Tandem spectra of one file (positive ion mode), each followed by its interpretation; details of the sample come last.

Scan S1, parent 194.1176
194.1176 100 C11H16NO2+ (precursor)
188.9241 5
176.1072 4 C11H14NO+ (H2O lost)
166.0856 1 C9H12NO2+ (C2H4 lost)
166.0728 2
159.0806 1 C11H11O+ (H2O + NH3 lost)
153.0547 4
148.1119 4 C10H14N+ (CH2O2 lost)
148.0755 1 C9H10NO+ (C2H6O lost)
147.0678 1
138.0660 2
135.0917 2
135.0440 27 C8H7O2+ (C3H9N lost)
133.0756 2
125.0600 2 C7H9O2+ (C4H7N lost)
123.0552 2
121.0763 1
107.0492 2 C7H7O+ (C4H9NO lost)
101.0602 1 C5H9O2+ (C6H7N lost)
95.0611 1
94.0655 3 C6H8N+
84.0811 6 C5H10N+
84.0770 1
58.0659 7 C3H8N+
56.0501 1
Call: Ion C11H16NO2+, likely [M+H]+ of C11H15NO2; structure open. Retention 0.6 min.

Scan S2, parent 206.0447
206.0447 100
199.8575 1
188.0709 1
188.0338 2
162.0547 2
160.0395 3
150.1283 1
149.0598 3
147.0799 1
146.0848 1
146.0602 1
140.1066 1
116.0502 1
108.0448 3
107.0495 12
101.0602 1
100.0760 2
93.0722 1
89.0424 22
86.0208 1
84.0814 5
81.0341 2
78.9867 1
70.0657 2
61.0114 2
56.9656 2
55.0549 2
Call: Ion C10H8NO4+, likely [M+H]+ of C10H7NO4; structure open. Retention 0.6 min.

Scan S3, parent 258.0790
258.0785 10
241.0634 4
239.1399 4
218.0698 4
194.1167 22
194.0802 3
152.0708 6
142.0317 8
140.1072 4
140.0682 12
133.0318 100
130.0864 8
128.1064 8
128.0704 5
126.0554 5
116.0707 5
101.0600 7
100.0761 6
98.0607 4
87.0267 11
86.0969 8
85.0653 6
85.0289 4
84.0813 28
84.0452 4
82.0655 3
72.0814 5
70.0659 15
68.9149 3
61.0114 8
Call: Small ions: 152.0708 C8H10NO2+, 130.0864 C6H12NO2+, 126.0554 C6H8NO2+, 101.0600 C5H9O2+, 100.0761 C5H10NO+, 86.0969 C5H12N+, 85.0653 C5H9O+, 84.0813 C5H10N+, 72.0814 C4H10N+. Possible markers: 84.0813 (lysine or pipecolate immonium). Tentative formulas, best first: C11H16NO4S+, score 0.44. Retention 0.6 min.

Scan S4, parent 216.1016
216.1027 17 C13H14NO2+ (precursor)
198.1123 20
198.0759 3
169.0966 2
152.1066 4
138.0913 9
122.0683 3
121.0649 100 C8H9O+ (C5H5NO lost)
116.0714 2
114.0374 4
96.0448 21 C5H6NO+
93.0702 4 C7H9+
84.0814 8 C5H10N+
72.0814 3
70.0658 6 C4H8N+
Call: Best ion formula, uncertain: C13H14NO2+. Retention 0.6 min.

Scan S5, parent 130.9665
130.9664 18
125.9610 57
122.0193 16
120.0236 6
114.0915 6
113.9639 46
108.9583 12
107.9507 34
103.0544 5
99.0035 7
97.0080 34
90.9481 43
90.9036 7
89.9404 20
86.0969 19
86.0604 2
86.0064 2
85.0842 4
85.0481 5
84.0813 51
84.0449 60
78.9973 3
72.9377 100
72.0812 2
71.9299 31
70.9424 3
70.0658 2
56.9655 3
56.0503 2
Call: Likely inorganic or metal-containing ion. Retention 0.6 min.

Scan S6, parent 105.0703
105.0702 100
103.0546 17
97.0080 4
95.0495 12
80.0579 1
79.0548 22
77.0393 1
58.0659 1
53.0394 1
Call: Composition C8H9+; not identified further. Retention 0.7 min.

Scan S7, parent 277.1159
277.1165 100 C12H18N2NaO4+ (precursor)
232.0941 41 C11H15NNaO3+ (CH3NO lost)
231.1528 10
156.1019 9 C8H14NO2+
120.0812 8 C8H10N+
118.0868 9 C5H12NO2+
110.0716 7
104.9253 6
102.0556 6 C4H8NO2+
100.0760 20 C5H10NO+
86.0971 10 C5H12N+
85.9280 6
84.0813 53 C5H10N+
84.0450 7 C4H6NO+
72.0815 12 C4H10N+
70.0658 19 C4H8N+
60.0452 9 C2H6NO+
54.0047 5
Call: Ion C12H18N2NaO4+, likely [M+Na]+ of C12H18N2O4; structure open. Class: Carboxylic acids and derivatives. A better scan would help confirm this. Retention 0.7 min.

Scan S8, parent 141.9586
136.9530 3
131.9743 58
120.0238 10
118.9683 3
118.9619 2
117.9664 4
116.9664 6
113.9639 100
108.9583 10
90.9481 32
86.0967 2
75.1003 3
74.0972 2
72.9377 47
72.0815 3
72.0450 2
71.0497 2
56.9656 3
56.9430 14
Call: Likely inorganic or metal-containing ion. Retention 0.7 min.

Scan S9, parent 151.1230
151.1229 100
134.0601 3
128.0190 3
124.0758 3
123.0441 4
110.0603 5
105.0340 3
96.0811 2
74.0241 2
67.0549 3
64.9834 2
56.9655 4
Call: Composition C9H15N2+; not identified further. A better scan would help confirm this. Retention 0.7 min.

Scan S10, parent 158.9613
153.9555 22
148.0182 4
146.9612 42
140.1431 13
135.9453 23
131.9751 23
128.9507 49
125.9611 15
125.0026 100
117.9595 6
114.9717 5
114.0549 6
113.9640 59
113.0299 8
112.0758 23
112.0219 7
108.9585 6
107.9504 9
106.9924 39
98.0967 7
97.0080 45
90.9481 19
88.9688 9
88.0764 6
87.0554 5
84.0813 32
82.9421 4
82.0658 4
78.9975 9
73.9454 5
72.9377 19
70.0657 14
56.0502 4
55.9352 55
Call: Likely inorganic or metal-containing ion. Retention 0.7 min.

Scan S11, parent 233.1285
233.1282 100 C13H17N2O2+ (precursor)
187.1433 4
133.0761 47 C8H9N2+
132.1021 11
101.0602 12 C5H9O2+
98.0606 4 C5H8NO+
86.0968 13 C5H12N+
84.0812 17 C5H10N+
84.0041 3
83.0497 7 C5H7O+
74.0608 27 C3H8NO+
70.0658 5 C4H8N+
55.0550 11 C4H7+
Call: Best ion formula, uncertain: C13H17N2O2+. A better scan would help confirm this. Retention 0.7 min.

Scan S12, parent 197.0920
197.0918 100 C9H13N2O3+ (precursor)
179.0813 54 C9H11N2O2+ (H2O lost)
174.9851 12
174.0949 5
168.1014 7
167.0817 31 C8H11N2O2+ (CH2O lost)
161.0705 11 C9H9N2O+ (2 H2O lost)
153.1015 5 C8H13N2O+ (CO2 lost)
151.0863 8 C8H11N2O+ (CH2O2 lost)
151.0386 5 C8H7O3+ (CH6N2 lost)
150.0921 4
149.0709 10 C8H9N2O+ (CH4O2 lost)
138.0912 6 C8H12NO+ (CHNO2 lost)
134.0963 9
110.0714 7
101.0598 5 C5H9O2+ (C4H4N2O lost)
99.0916 4 C5H11N2+ (C4H2O3 lost)
97.0765 13 C5H9N2+
96.0447 5 C5H6NO+
89.0424 24
84.0814 14 C5H10N+
70.0657 9 C4H8N+
55.0550 4 C4H7+
Call: Best ion formula, uncertain: C9H13N2O3+. Retention 0.7 min.

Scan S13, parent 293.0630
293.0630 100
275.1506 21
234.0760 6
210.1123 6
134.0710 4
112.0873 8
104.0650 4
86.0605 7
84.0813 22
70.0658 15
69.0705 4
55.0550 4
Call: Small ions: 134.0710 C7H8N3+, 112.0873 C5H10N3+, 86.0605 C4H8NO+, 84.0813 C5H10N+, 70.0658 C4H8N+, 69.0705 C5H9+. Possible markers: 84.0813 (lysine or pipecolate immonium), 70.0658 (proline immonium). Retention 0.7 min.

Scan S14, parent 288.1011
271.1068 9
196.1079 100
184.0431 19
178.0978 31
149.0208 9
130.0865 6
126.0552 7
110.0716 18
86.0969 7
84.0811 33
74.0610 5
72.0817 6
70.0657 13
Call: Tentative formulas, best first: C11H18N3O4S+, score 0.85. Top candidate: [M+H]+ of C11H17N3O4S. Assuming C11H18N3O4S+: main product ions: 196.1079 C9H14N3O2+, 184.0431 C8H10NO2S+, 178.0978 C9H12N3O+, 130.0865 C6H12NO2+, 126.0552 C6H8NO2+, 110.0716 C5H8N3+, 86.0969 C5H12N+, 84.0811 C5H10N+, 74.0610 C3H8NO+, 72.0817 C4H10N+, 70.0657 C4H8N+. Retention 0.7 min.

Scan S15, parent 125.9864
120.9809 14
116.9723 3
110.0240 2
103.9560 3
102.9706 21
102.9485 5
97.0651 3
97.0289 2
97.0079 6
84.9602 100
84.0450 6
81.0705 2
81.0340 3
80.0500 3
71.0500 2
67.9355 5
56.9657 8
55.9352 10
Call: Likely calcium adduct ion: CaC3H4NO2+. Retention 0.7 min.

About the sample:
Organism or sample type: Rattus norvegicus
Instrument: Q Exactive
Strain: Sprague Dawley
Method: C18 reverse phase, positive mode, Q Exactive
Extract: methanol-water methanol-water (1:1)
Time: time point 1
Latitude and longitude as deposited: 42.06 N, 87.67 W
Treatment: prebiotic diet (GOS and polydextrose)
Material: feces
Dataset: ONR Primary - Stool and Plasma
